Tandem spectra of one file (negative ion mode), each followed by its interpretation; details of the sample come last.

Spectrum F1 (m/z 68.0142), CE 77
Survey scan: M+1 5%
47.245 | 12
50.004 | 54 "C3N- (H2O lost)"
68.014 | 100 "precursor"
Annotation?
Ion C3H2NO-, likely [M-H]- of C3H3NO; structure open. A better scan would help confirm this. RT = 17.8 min

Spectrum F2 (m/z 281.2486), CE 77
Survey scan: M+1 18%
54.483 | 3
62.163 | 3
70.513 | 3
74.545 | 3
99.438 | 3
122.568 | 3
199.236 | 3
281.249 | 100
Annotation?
Ion formula C18H33O2-; adduct and structure open. A better scan would help confirm this. RT = 17.8 min

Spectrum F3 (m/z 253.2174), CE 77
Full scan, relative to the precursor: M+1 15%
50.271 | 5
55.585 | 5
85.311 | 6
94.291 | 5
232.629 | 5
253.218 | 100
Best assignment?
Ion formula C16H29O2-; adduct and structure open. A better scan would help confirm this. RT = 17.8 min

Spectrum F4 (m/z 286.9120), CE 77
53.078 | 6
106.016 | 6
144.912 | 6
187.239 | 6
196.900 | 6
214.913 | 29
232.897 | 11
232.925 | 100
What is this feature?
Likely inorganic or metal-containing ion. A better scan would help confirm this. RT = 17.8 min

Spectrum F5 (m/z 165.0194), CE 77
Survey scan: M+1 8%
42.131 | 20
57.733 | 18
72.873 | 19
121.030 | 100 "C7H5O2- (CO2 lost)"
134.031 | 17
Annotation?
Ion C8H5O4-, likely [M-H]- of C8H6O4; structure open. RT = 17.8 min

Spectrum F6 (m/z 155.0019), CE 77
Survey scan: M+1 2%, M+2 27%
76.970 | 100 "CHO2S- (C2H6O3 lost)"
96.096 | 37
What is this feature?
Tentative composition C3H7O5S-. A better scan would help confirm this. RT = 17.8 min.
Candidates for C3H8O5S [M-H]-, with the chance of each: methyl 2,2-dihydroxyethanesulfonate, COS(=O)(=O)CC(O)O 0.06; 2-hydroxypropan-2-yl hydrogen sulfate, CC(C)(O)OS(=O)(=O)O 0.03; LLQ, O=S(=O)(O)CC(O)CO 0.03; other 0.88

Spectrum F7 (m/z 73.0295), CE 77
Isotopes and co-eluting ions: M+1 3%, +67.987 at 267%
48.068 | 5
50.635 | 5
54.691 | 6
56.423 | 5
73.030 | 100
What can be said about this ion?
Tentative composition C3H5O2-. A better scan would help confirm this. RT = 17.8 min

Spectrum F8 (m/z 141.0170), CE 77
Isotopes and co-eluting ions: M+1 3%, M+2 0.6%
59.014 | 100 "C2H3O2- (C2H3NaO2 lost)"
What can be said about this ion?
Tentative composition C4H6NaO4-. Another ion of the same compound would help confirm this. RT = 17.8 min

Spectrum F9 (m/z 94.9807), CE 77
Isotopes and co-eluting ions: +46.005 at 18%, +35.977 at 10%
40.803 | 7
67.491 | 6
76.970 | 100 "CHO2S- (H2O lost)"
81.217 | 6
94.981 | 48 "precursor"
What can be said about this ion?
Ion CH3O3S-, likely [M-H]- of CH4O3S; structure open. A better scan would help confirm this. RT = 17.8 min.
Candidates for CH4O3S [M-H]-, with the chance of each: Methanesulfonic acid, CS(=O)(=O)O 0.29; C=S(=O)(O)O 0.04; hydroxymethanesulfinic acid, O=S(O)CO 0.03; other 0.64

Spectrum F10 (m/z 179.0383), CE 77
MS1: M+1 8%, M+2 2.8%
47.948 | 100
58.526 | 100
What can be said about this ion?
Tentative composition C6H11O4S-. Another ion of the same compound would help confirm this. Much of the strong signal is not assigned to this ion. RT = 17.9 min

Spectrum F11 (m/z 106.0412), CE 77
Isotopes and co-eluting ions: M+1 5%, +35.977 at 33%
41.015 | 35
44.266 | 28
65.015 | 58 "C3HN2- (C2H3N lost)"
71.373 | 26
97.386 | 30
106.041 | 100 "precursor"
Which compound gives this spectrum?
Ion C5H4N3-, likely [M-H]- of C5H5N3; structure open. RT = 17.9 min

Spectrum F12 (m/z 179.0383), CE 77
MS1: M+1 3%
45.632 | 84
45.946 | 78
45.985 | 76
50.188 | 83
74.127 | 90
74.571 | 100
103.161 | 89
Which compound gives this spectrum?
Tentative composition C6H11O4S-. A better scan would help confirm this. Much of the strong signal is not assigned to this ion. RT = 17.8 min

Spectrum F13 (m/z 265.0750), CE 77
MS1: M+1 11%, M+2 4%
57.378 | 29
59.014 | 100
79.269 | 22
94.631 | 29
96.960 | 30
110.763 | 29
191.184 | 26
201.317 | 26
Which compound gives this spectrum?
Ion C10H17O6S-, likely [M-H]- of C10H18O6S; structure open. Much of the strong signal is not assigned to this ion. RT = 17.8 min

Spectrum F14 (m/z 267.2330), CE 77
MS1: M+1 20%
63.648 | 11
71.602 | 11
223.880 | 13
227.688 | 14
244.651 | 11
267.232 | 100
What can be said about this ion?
Ion formula C17H31O2-; adduct and structure open. A better scan would help confirm this. RT = 17.8 min

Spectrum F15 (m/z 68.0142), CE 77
44.911 | 9
50.004 | 59 "C3N- (H2O lost)"
62.332 | 11
68.014 | 100 "precursor"
Annotation?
Ion C3H2NO-, likely [M-H]- of C3H3NO; structure open. A better scan would help confirm this. RT = 17.8 min

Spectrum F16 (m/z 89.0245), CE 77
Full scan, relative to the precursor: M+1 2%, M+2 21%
43.019 | 38 "C2H3O- (CH2O2 lost)"
56.801 | 8
64.104 | 7
68.434 | 7
89.025 | 100 "precursor"
Which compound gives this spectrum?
Ion formula C3H5O3-; adduct and structure open. A better scan would help confirm this. RT = 17.8 min

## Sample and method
Source: Escherichia coli
MS platform: Thermo Orbitrap Exploris 240
Dose: 4x MIC
Strain: clinical isolate
Material: bacterial cell pellet
Time: 2 h
Dataset: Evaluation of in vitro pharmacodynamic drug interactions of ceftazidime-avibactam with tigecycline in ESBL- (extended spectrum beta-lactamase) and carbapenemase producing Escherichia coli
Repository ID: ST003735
